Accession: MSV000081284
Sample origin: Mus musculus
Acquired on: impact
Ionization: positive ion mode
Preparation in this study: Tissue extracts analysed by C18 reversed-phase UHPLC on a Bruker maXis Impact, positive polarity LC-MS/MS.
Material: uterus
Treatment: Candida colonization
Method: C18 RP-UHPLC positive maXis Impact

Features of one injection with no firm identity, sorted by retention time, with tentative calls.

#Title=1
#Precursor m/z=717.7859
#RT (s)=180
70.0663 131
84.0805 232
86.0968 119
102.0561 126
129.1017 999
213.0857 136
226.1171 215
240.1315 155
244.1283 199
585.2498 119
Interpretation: By mass alone: 86.0968 C5H12N+, 84.0805 C5H10N+, 70.0663 C4H8N+. Commonly read as 84.0805 (lysine or pipecolate immonium), though other structures fit.

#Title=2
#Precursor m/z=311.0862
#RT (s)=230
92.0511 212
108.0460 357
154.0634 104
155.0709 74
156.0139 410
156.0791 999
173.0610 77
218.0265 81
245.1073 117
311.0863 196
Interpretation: Ranked ion formulas (unconfirmed): C14H19N2O2S2+, score 0.29.

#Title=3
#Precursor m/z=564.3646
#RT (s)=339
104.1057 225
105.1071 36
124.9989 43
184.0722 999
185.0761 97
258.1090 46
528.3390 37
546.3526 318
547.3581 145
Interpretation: Probably PC 20:1, C28H54NO8P, as [M+H]+.
Peaks: 104.1057 C5H14NO+ | 124.9989 C2H6O4P+ | 546.3526 C28H53NO7P+ (H2O lost)

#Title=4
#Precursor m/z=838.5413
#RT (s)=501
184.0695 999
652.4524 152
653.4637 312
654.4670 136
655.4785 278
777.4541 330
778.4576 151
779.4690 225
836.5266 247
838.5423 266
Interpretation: Neutral losses: C3H9N to 779.4690.

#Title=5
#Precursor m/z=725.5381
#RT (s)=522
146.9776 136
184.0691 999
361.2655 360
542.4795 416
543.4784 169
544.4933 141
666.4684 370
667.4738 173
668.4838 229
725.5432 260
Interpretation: Neutral losses: C3H9N to 666.4684.

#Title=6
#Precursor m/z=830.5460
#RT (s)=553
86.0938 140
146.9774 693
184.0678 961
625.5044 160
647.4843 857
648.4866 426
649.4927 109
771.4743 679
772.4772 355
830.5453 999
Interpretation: Neutral losses: C3H9N to 771.4743. By mass alone: 86.0938 C5H12N+.

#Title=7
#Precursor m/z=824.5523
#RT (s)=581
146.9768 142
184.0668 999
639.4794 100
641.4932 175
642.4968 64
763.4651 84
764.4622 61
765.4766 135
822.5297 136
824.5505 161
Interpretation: Best ion formula, uncertain: C44H84KNO8P+. Another ion of the same compound would help confirm this.
